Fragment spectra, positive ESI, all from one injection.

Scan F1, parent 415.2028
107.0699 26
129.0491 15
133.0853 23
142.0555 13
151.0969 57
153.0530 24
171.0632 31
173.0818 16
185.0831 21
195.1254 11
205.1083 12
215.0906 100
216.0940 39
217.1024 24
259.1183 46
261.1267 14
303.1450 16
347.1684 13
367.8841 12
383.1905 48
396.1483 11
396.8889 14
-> Small ions: 107.0699 C4H11O3+. Retention 2.1 min.

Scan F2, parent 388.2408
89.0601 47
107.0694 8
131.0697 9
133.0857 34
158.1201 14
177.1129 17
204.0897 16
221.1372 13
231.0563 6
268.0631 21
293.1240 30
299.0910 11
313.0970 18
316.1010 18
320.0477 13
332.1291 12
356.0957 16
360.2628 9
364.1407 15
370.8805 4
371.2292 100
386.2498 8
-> Small ions: 107.0694 C4H11O3+, 89.0601 C4H9O2+. Retention 2.5 min.

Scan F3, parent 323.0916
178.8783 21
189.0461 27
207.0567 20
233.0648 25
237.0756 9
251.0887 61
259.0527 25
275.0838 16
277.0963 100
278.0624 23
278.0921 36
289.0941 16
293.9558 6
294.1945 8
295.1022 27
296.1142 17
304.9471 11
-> No confident match or formula. Retention 1.8 min.

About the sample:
Organism or sample type: Homo sapiens
MS platform: maXis
Preparation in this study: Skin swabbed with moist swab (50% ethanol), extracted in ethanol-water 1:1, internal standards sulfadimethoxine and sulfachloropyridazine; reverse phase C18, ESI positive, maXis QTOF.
This injection: clinical group: healthy; extract: ethanol-water 1:1; material: facial skin swab; method: C18 reverse phase, ESI positive, maXis
Dataset: Shiseido skin samples
Keywords: skin, beauty products
